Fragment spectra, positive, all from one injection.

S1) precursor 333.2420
strong (>30%): 97.0648 [C6H9O+] 109.0649 [C7H9O+] 315.1952 333.2423 [C21H33O3+ precursor]
medium (5-30%): 71.0857 [C5H11+] 81.0698 [C6H9+] 95.0854 [C7H11+] 99.0804 [C6H11O+] 107.0492 [C7H7O+] 111.0441 [C6H7O2+] 149.0595 [C9H9O2+] 151.1119 [C10H15O+] 165.1274 [C11H17O+] 184.0734 189.1269 [C13H17O+] 203.1425 [C14H19O+] 217.1218 [C14H17O2+] 219.1015 [C13H15O3+] 269.1900 [C19H25O+] 297.1854 297.2217 [C21H29O+] 315.2322 [C21H31O2+]
-> C21H33O3+; most likely C21H32O3 as [M+H]+. No structure assigned. Likely class: Steroids and steroid derivatives. (p = 0.84). RT 811 s.
Ranked candidates for C21H32O3 [M+H]+: CC(O)C1(O)CCC2C3CCC4=CC(=O)CCC4(C)C3CCC21C (28%); CC12CCC(=O)C=C1CCC1C2CCC2(C)C(CC(O)O)CCC12 (8%); 4-pregnen-20,21-diol-3-one, CC12CCC(=O)C=C1CCC1C2CCC2(C)C(C(O)CO)CCC12 (7%); CC(O)(O)C1CCC2C3CCC4=CC(=O)CCC4(C)C3CCC21C (3%); 17,21-Dihydroxypregn-4-en-3-one, CC12CCC(=O)C=C1CCC1C2CCC2(C)C1CCC2(O)CCO (3%); not listed (51%)

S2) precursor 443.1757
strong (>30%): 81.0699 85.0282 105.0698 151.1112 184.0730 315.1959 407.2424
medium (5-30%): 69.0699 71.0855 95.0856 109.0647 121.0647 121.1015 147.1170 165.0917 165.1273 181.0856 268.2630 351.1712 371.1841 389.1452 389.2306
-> Neutral losses: 3 H2O to 389.1452. Small ions: 165.1273 C11H17O+, 147.1170 C11H15+, 121.1015 C9H13+, 121.0647 C8H9O+, 109.0647 C7H9O+, 105.0698 C8H9+, 95.0856 C7H11+, 85.0282 C4H5O2+, 81.0699 C6H9+, 71.0855 C5H11+, 69.0699 C5H9+. No confident formula. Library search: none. RT 817 s.

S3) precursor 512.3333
strong (>30%): 104.1069 [C5H14NO+] 184.0733 [C5H15NO4P+]
medium (5-30%): 86.0964 [C5H12N+] 358.2491 476.3153 [C24H47NO6P+] 494.3236 [C24H49NO7P+]
weak (<5%): 283.2419 301.2527 322.2768 470.2498
-> Tentatively the lipid LPC 16:0;O (C24H50NO8P, [M+H]+). (p = 0.96). RT 822 s.

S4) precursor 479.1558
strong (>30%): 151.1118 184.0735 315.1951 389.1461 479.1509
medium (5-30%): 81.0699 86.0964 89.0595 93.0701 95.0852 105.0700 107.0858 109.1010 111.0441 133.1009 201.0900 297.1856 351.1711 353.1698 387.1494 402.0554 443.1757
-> Small ions: 151.1118 C10H15O+, 133.1009 C10H13+, 111.0441 C6H7O2+, 109.1010 C8H13+, 107.0858 C8H11+, 105.0700 C8H9+, 95.0852 C7H11+, 93.0701 C7H9+, 89.0595 C4H9O2+, 86.0964 C5H12N+, 81.0699 C6H9+. Commonly read as 89.0595 (polyethylene glycol unit), though other structures fit. No confident formula. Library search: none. RT 823 s.

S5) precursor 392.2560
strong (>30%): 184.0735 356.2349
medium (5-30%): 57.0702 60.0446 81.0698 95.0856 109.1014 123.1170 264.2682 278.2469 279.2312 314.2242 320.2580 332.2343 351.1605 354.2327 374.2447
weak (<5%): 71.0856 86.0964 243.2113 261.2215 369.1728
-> Neutral losses: H2O to 374.2447, 2 H2O to 356.2349. Candidate ion formulas, none certain: C19H39NO5P+ (84% of fragment height); C20H39ClNO4+ (90% of fragment height); C24H35NNaO2+ (90% of fragment height). If right, neutral C19H38NO5P, [M+H]+. Under C19H39NO5P+: assigned ions: 374.2447 C19H37NO4P+, 356.2349 C19H35NO3P+, 332.2343 C17H35NO3P+, 279.2312 C18H31O2+, 278.2469 C18H32NO+, 264.2682 C18H34N+, 261.2215 C18H29O+, 184.0735 C5H15NO4P+, 123.1170 C9H15+, 109.1014 C8H13+, 95.0856 C7H11+, 86.0964 C5H12N+, 81.0698 C6H9+, 60.0446 C2H6NO+, 57.0702 C4H9+. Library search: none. RT 825 s.

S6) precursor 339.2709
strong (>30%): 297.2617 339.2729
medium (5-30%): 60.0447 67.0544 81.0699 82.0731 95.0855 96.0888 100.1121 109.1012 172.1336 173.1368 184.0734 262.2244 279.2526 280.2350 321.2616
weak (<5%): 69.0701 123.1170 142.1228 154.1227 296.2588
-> Neutral losses: H2O to 321.2616, C2H2O to 297.2617. Small ions: 123.1170 C9H15+, 109.1012 C8H13+, 100.1121 C6H14N+, 95.0855 C7H11+, 81.0699 C6H9+, 69.0701 C5H9+, 67.0544 C5H7+, 60.0447 C2H6NO+. No confident formula. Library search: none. RT 825 s.

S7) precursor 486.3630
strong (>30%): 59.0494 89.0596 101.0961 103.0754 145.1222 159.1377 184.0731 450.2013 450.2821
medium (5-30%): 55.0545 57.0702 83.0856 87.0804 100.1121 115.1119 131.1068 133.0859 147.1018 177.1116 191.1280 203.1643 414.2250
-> Small ions: 159.1377 C9H19O2+, 147.1018 C7H15O3+, 145.1222 C8H17O2+, 133.0859 C6H13O3+, 131.1068 C7H15O2+, 115.1119 C7H15O+, 103.0754 C5H11O2+, 101.0961 C6H13O+, 100.1121 C6H14N+, 89.0596 C4H9O2+, 87.0804 C5H11O+, 83.0856 C6H11+, 59.0494 C3H7O+, 57.0702 C4H9+, 55.0545 C4H7+. Commonly read as 133.0859 (polyethylene glycol unit), 89.0596 (polyethylene glycol unit), though other structures fit. No confident formula. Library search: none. RT 830 s.

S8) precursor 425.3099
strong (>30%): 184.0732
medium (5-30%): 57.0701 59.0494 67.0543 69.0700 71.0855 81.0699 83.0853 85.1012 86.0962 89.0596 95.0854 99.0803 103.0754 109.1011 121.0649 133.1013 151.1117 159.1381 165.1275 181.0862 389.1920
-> Small ions: 165.1275 C11H17O+, 159.1381 C9H19O2+, 151.1117 C10H15O+, 133.1013 C10H13+, 121.0649 C8H9O+, 109.1011 C8H13+, 103.0754 C5H11O2+, 99.0803 C6H11O+, 95.0854 C7H11+, 89.0596 C4H9O2+, 86.0962 C5H12N+, 85.1012 C6H13+, 83.0853 C6H11+, 81.0699 C6H9+, 71.0855 C5H11+, 69.0700 C5H9+, 67.0543 C5H7+, 59.0494 C3H7O+, 57.0701 C4H9+. No confident formula. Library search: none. RT 833 s.

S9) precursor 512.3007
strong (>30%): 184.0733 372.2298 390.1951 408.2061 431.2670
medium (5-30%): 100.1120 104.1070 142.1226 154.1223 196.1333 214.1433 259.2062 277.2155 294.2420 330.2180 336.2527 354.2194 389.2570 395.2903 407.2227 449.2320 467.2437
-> Neutral losses: C2H7N to 467.2437. Small ions: 154.1223 C9H16NO+, 142.1226 C8H16NO+, 104.1070 C5H14NO+, 100.1120 C6H14N+. No confident formula. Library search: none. RT 836 s.

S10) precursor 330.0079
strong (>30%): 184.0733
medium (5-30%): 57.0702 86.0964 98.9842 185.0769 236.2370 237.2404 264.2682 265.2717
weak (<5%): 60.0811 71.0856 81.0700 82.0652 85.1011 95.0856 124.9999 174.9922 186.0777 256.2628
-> Small ions: 86.0964 C5H12N+, 57.0702 C4H9+. No confident formula. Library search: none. RT 838 s.

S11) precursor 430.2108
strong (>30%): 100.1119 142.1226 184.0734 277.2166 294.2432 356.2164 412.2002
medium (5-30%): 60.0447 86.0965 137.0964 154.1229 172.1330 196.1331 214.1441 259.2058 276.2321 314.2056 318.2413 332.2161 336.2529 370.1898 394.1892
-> Neutral losses: H2O to 412.2002, 2 H2O to 394.1892, C2H4O2 to 370.1898. Small ions: 172.1330 C9H18NO2+, 154.1229 C9H16NO+, 142.1226 C8H16NO+, 137.0964 C9H13O+, 100.1119 C6H14N+, 86.0965 C5H12N+, 60.0447 C2H6NO+. No confident formula. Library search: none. RT 840 s.

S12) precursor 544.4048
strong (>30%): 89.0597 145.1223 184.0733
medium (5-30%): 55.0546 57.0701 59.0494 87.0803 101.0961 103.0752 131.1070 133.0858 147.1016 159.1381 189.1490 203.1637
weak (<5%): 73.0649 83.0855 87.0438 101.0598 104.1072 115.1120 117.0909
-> Small ions: 159.1381 C9H19O2+, 147.1016 C7H15O3+, 145.1223 C8H17O2+, 133.0858 C6H13O3+, 131.1070 C7H15O2+, 103.0752 C5H11O2+, 101.0961 C6H13O+, 89.0597 C4H9O2+, 87.0803 C5H11O+, 59.0494 C3H7O+, 57.0701 C4H9+, 55.0546 C4H7+. Commonly read as 89.0597 (polyethylene glycol unit), though other structures fit. No confident formula. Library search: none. RT 841 s.

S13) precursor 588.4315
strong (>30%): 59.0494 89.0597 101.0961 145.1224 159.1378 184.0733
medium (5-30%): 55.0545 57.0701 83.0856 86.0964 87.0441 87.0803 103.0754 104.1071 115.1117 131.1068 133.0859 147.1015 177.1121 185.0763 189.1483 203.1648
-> Small ions: 159.1378 C9H19O2+, 147.1015 C7H15O3+, 145.1224 C8H17O2+, 133.0859 C6H13O3+, 131.1068 C7H15O2+, 115.1117 C7H15O+, 104.1071 C5H14NO+, 103.0754 C5H11O2+, 101.0961 C6H13O+, 89.0597 C4H9O2+, 87.0803 C5H11O+, 87.0441 C4H7O2+, 86.0964 C5H12N+, 83.0856 C6H11+, 59.0494 C3H7O+, 57.0701 C4H9+, 55.0545 C4H7+. Commonly read as 133.0859 (polyethylene glycol unit), 89.0597 (polyethylene glycol unit), though other structures fit. No confident formula. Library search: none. RT 842 s.

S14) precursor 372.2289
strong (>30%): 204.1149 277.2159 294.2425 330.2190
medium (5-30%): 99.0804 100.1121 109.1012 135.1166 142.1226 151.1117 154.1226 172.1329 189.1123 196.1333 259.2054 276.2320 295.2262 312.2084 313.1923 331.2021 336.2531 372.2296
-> Neutral losses: HCl to 336.2531, C2H2O to 330.2190, C2H4O2 to 312.2084. Small ions: 172.1329 C9H18NO2+, 154.1226 C9H16NO+, 151.1117 C10H15O+, 142.1226 C8H16NO+, 135.1166 C10H15+, 109.1012 C8H13+, 100.1121 C6H14N+, 99.0804 C6H11O+. Candidate ion formulas, none certain: C19H35NO4P+ (95% of fragment height). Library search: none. RT 843 s.

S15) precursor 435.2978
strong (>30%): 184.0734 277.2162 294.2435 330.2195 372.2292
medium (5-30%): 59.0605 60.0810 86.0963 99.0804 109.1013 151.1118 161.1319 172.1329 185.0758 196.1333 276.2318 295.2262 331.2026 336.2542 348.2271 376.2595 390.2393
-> Neutral losses: C2H7N to 390.2393. Small ions: 172.1329 C9H18NO2+, 161.1319 C12H17+, 151.1118 C10H15O+, 109.1013 C8H13+, 99.0804 C6H11O+, 86.0963 C5H12N+, 60.0810 C3H10N+, 59.0605 C2H7N2+. No confident formula. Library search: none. RT 843 s.

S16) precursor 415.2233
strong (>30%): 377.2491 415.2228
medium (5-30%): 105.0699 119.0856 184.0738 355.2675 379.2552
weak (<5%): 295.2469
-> Small ions: 119.0856 C9H11+, 105.0699 C8H9+. No confident formula. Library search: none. RT 844 s.

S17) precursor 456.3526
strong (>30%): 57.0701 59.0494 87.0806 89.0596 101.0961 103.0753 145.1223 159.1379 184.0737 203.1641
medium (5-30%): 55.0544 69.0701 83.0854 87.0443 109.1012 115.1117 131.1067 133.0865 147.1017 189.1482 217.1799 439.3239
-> Small ions: 159.1379 C9H19O2+, 147.1017 C7H15O3+, 145.1223 C8H17O2+, 133.0865 C6H13O3+, 131.1067 C7H15O2+, 115.1117 C7H15O+, 109.1012 C8H13+, 103.0753 C5H11O2+, 101.0961 C6H13O+, 89.0596 C4H9O2+, 87.0806 C5H11O+, 87.0443 C4H7O2+, 83.0854 C6H11+, 69.0701 C5H9+, 59.0494 C3H7O+, 57.0701 C4H9+, 55.0544 C4H7+. Commonly read as 89.0596 (polyethylene glycol unit), though other structures fit. No confident formula. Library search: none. RT 845 s.

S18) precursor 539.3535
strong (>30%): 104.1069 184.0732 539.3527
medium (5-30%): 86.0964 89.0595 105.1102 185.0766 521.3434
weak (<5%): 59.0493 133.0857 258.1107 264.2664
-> Probably LPC 18:1;O, C26H52NO8P, as [M+H]+. The selected precursor is its M+1 isotope peak. (p = 0.73). RT 849 s.

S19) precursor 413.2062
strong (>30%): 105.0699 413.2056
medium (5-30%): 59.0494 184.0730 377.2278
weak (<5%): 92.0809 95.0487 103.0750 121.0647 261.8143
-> Small ions: 105.0699 C8H9+, 59.0494 C3H7O+. No confident formula. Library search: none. RT 850 s.

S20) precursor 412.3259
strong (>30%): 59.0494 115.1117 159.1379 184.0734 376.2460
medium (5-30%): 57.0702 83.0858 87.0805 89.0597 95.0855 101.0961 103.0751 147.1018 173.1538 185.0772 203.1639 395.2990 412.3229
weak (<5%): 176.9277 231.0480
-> Small ions: 173.1538 C10H21O2+, 159.1379 C9H19O2+, 147.1018 C7H15O3+, 115.1117 C7H15O+, 103.0751 C5H11O2+, 101.0961 C6H13O+, 95.0855 C7H11+, 89.0597 C4H9O2+, 87.0805 C5H11O+, 83.0858 C6H11+, 59.0494 C3H7O+, 57.0702 C4H9+. Commonly read as 89.0597 (polyethylene glycol unit), though other structures fit. No confident formula. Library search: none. RT 850 s.

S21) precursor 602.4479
strong (>30%): 59.0494 [C3H7O+] 89.0597 [C4H9O2+] 101.0961 [C6H13O+] 145.1224 [C8H17O2+] 159.1380 [C9H19O2+]
medium (5-30%): 55.0546 [C4H7+] 57.0701 [C4H9+] 73.0647 [C4H9O+] 83.0855 [C6H11+] 87.0804 [C5H11O+] 92.0817 101.0596 [C5H9O2+] 103.0753 [C5H11O2+] 117.0906 [C6H13O2+] 131.1067 [C7H15O2+] 133.0862 [C6H13O3+] 136.0618 147.1016 [C7H15O3+] 180.0516 184.0730 [C9H12O4+•] 189.1486 [C10H21O3+] 203.1644 [C11H23O3+]
-> Tentatively CCCCCOCCOCCOCCOCCOCCOCCOCCOCCOCCOCCOCCCC or a related isomer (C29H60O11, [M+NH4]+). Likely class: Organooxygen compounds. (p = 0.52). RT 853 s.

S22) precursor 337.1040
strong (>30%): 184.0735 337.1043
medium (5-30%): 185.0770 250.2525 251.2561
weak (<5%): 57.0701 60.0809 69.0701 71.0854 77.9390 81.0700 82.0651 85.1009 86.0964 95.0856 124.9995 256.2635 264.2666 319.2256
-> Small ions: 86.0964 C5H12N+, 71.0854 C5H11+, 57.0701 C4H9+. No confident formula. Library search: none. RT 854 s.

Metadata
Species: Homo sapiens
Preparation in this study: UHPLC-MS/MS on Vanquish with Q-Exactive Orbitrap, positive polarity, data-dependent MS2 with different intensity/exclusion settings (IE0, IE1, IE2); pooled reference materials.
Material: cord serum
Method: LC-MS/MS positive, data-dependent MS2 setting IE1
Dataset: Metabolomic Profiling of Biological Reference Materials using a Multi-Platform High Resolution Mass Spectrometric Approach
